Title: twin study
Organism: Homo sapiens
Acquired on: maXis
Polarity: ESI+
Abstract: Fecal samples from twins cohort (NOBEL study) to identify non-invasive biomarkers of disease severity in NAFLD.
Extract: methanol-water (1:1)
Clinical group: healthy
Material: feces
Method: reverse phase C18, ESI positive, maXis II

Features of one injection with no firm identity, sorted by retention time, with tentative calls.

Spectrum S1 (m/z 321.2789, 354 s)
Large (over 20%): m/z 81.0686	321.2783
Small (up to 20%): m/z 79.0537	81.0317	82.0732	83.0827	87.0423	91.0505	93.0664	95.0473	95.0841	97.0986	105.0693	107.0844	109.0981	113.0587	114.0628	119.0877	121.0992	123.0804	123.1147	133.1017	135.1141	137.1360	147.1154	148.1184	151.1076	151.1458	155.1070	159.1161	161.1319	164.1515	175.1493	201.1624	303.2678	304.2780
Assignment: Composition C21H37O2+; not identified further. This scan alone may not settle the call.

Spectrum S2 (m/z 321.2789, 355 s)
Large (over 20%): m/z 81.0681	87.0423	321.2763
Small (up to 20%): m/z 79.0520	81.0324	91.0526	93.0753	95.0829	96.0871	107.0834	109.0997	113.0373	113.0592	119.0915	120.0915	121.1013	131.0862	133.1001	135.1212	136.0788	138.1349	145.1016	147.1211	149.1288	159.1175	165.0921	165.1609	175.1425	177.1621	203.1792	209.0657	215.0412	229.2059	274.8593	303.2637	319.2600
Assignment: Composition C21H37O2+; not identified further. This scan alone may not settle the call.

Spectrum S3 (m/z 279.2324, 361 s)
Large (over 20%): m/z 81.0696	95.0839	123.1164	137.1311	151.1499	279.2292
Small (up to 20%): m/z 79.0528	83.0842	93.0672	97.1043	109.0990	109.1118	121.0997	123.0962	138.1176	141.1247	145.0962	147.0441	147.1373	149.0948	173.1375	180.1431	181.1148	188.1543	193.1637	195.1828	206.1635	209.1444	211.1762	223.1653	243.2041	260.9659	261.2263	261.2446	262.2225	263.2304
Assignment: Composition C18H31O2+; not identified further.

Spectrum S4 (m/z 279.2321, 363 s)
Large (over 20%): m/z 279.2319 [precursor]
Small (up to 20%): m/z 81.0688 [C6H9+]	82.0710	95.0841	109.0999 [C8H13+]	119.0816	123.1158 [C9H15+]	124.1202	137.1315 [C10H17+]	149.1317 [C11H17+]	151.1479 [C11H19+]	159.1166	161.1334	163.1132	163.1460	165.1254	167.1062 [C10H15O2+]	169.1227 [C10H17O2+]	173.1327	179.1426 [C12H19O+]	181.1208 [C11H17O2+]	183.1394	187.1469	191.1501	195.1367 [C12H19O2+]	205.1586 [C14H21O+]	209.1516 [C13H21O2+]	210.1617	219.2112 [C16H27+]	220.2180	223.1686 [C14H23O2+]	224.1744	237.1837 [C15H25O2+]	243.2116	261.2232	262.2231
Assignment: Probably FA 18:3, C18H30O2, as [M+H]+. (p = 0.76)

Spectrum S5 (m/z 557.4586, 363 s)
Large (over 20%): m/z 81.0672	95.0851 [C7H11+]	109.1002 [C8H13+]	117.0720	123.1162 [C9H15+]	137.1332	279.2324 [C18H31O2+]	557.4545 [precursor]
Small (up to 20%): m/z 79.0534 [C6H7+]	83.0871	105.0277	107.0890	125.1330 [C9H17+]	133.0975	138.1330	141.0885	144.0879	148.1247	149.0993	149.1271	163.1562	165.1299	165.1627 [C12H21+]	177.1244	181.1237	183.1389	187.1567	201.1636 [C15H21+]	243.2114 [C18H27+]	261.2227	280.2372	294.2249	307.2593	431.3177	521.4373	539.4512
Assignment: Ion formula probably C36H61O4+. This scan alone may not settle the call. (p = 0.86)

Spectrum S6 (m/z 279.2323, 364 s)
Large (over 20%): m/z 81.0683	95.0852 [C7H11+]	123.1166 [C9H15+]	279.2323 [precursor]
Small (up to 20%): m/z 79.0411	93.0703 [C7H9+]	97.1014 [C7H13+]	107.0843 [C8H11+]	109.1006 [C8H13+]	111.1143	119.0898	121.0993	127.0751 [C7H11O2+]	131.0829	135.1158	137.1309 [C10H17+]	139.1083	147.1164 [C11H15+]	149.1325 [C11H17+]	161.1213	163.1112	165.1256	169.1227 [C10H17O2+]	173.1335	179.1449	181.1183	187.1435	191.1409	195.1362 [C12H19O2+]	196.1391	205.1547	209.1502	223.1680 [C14H23O2+]	243.2142	261.2214 [C18H29O+]	262.2234
Assignment: Composition C18H31O2+; not identified further. (p = 1.00)

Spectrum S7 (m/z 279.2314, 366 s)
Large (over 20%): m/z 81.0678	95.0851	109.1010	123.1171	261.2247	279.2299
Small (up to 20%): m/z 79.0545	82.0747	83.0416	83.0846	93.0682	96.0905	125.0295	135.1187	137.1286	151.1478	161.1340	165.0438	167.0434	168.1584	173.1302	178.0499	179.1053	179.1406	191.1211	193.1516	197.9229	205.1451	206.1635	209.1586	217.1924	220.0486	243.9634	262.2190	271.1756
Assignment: Composition C18H31O2+; not identified further.

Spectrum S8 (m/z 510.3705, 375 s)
Large (over 20%): m/z 142.0257 [C2H9NO4P+]	369.3503 [C27H45+]
Small (up to 20%): m/z 95.0854 [C7H11+]	105.0696 [C8H9+]	133.1000	135.1155	143.0317	149.1377	151.1497	161.1294	163.1416	173.1292	175.1490	179.1787 [C13H23+]	187.1467	193.1900	194.1967	194.9834	203.1833	215.1805	219.2060	233.2039	233.2297	243.2137	247.2452	255.2045	261.2544	290.3156	320.1054	333.2751	370.3517	425.1631	437.3365	439.7599	499.8394	510.3687 [precursor]
Assignment: Tentatively CC(C)CCCC(C)C1CCC2C3CC=C4CC(OP(=O)(O)OCCN)CCC4(C)C3CCC12C or a related isomer (C29H52NO4P, [M+H]+). This scan alone may not settle the call. (p = 0.69).
Chance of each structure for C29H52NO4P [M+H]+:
CC(C)CCCC(C)C1CCC2C3CC=C4CC(OP(=O)(O)OCCN)CCC4(C)C3CCC12C: 36%
not listed: 64%

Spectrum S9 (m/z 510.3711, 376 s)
Large (over 20%): m/z 142.0256 [C2H9NO4P+]	369.3509 [C27H45+]
Small (up to 20%): m/z 79.0556	81.0679	83.0838	95.0822	97.0972	109.1004 [C8H13+]	123.1153	127.1466	133.1011 [C10H13+]	135.1155 [C10H15+]	143.0271	147.1145	149.1335	159.1112	161.1294	165.1661	175.1502	179.1811	189.1682	203.1755	207.2074	215.1768	216.1830	221.2269	229.1973	243.2092 [C18H27+]	245.2252	257.2254	273.2697	287.2841	369.2881	370.3528	371.3578	510.3716 [precursor]
Assignment: Tentatively CC(C)CCCC(C)C1CCC2C3CC=C4CC(OP(=O)(O)OCCN)CCC4(C)C3CCC12C or a related isomer (C29H52NO4P, [M+H]+). This scan alone may not settle the call. (p = 0.69).
Chance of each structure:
CC(C)CCCC(C)C1CCC2C3CC=C4CC(OP(=O)(O)OCCN)CCC4(C)C3CCC12C as [M+H]+: 28%
CC(C)CCCC(C)C1CCC2C3CC=C4CC(OP5(=O)OCCO5)CCC4(C)C3CCC12C as [M+NH4]+: 6%
not listed: 66%

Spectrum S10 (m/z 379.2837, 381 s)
Large (over 20%): m/z 95.0480 [C6H7O+]	113.0596 [C6H9O2+]	301.2561
Small (up to 20%): m/z 81.0311	93.0678	95.0815	96.0847	97.0614	98.0952	105.0643	107.0487 [C7H7O+]	119.0820	121.1006 [C9H13+]	123.0801 [C8H11O+]	127.0512	132.0953	135.1160 [C10H15+]	140.0742	145.0942	148.0767	162.1344	163.1441	165.0925	167.1124	173.1353	178.1678	185.1317 [C14H17+]	186.1398	189.0032	197.1501	219.1770	219.2094 [C16H27+]	223.1651	245.2296	275.2502	319.2611 [C21H35O2+]
Assignment: Ion formula probably C23H39O4+. (p = 0.81)

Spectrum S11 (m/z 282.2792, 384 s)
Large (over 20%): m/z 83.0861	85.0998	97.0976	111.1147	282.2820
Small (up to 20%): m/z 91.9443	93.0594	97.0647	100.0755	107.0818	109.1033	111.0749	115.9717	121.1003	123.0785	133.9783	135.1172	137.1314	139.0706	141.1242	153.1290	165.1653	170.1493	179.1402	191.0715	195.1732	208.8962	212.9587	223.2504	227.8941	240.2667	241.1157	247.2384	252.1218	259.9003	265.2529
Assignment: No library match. No formula scored well. Mass differences fit NH3 to 265.2529. Low-mass fragments fit 137.1314 C10H17+, 97.0647 C6H9O+, 83.0861 C6H11+.

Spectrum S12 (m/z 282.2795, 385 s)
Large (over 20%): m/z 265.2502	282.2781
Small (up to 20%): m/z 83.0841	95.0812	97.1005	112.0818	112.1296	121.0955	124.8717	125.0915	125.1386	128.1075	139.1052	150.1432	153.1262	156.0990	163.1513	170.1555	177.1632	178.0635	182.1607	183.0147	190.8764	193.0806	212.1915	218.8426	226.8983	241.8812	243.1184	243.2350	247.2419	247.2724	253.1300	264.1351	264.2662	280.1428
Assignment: Tentatively the lipid FA 18:1 amide (C18H35NO, [M+H]+).

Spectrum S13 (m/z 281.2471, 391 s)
Large (over 20%): m/z 83.0852 [C6H11+]	95.0837	97.1001 [C7H13+]	109.0985	111.1166 [C8H15+]	147.1156 [C11H15+]	161.1323	163.1463	167.1423 [C11H19O+]	245.2245 [C18H29+]	263.2390	264.2414
Small (up to 20%): m/z 81.0693 [C6H9+]	85.0660	97.0609	107.0833	119.0850 [C9H11+]	123.1174	125.1316 [C9H17+]	135.1184	137.0935	153.1241	165.1243	165.1621	175.1453	177.1655	179.1427 [C12H19O+]	179.1786 [C13H23+]	181.1550	185.1535 [C11H21O2+]	193.1557	197.1535 [C12H21O2+]	203.1798 [C15H23+]	207.1729 [C14H23O+]	219.2081	221.2267 [C16H29+]
Assignment: Ion C18H33O2+, likely [M+H]+ of C18H32O2; structure open. This scan alone may not settle the call. (p = 0.72)

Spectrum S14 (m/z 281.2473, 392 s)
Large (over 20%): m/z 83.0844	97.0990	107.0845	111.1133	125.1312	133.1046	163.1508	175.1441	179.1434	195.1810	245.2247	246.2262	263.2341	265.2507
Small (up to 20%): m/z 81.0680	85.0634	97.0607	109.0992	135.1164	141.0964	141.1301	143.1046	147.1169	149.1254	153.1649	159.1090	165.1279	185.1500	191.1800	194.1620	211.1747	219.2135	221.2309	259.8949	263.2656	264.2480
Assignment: Composition C18H33O2+; not identified further. Some main peaks are unassigned, so the spectrum may be mixed.

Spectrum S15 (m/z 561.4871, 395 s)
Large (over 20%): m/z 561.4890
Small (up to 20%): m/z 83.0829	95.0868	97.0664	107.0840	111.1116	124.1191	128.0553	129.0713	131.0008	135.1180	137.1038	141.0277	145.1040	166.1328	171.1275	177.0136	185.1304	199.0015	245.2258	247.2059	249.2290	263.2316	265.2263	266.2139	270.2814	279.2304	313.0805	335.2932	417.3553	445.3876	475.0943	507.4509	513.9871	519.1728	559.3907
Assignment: Composition C36H65O4+; not identified further. This scan alone may not settle the call.

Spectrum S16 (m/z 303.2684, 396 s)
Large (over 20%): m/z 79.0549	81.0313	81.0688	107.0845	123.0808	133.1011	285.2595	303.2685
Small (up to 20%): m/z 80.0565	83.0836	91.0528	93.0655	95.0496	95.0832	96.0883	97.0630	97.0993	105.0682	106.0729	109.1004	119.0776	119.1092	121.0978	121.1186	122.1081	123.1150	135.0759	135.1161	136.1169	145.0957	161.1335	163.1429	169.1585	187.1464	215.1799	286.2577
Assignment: Composition C21H35O+; not identified further. This scan alone may not settle the call. Some main peaks are unassigned, so the spectrum may be mixed.
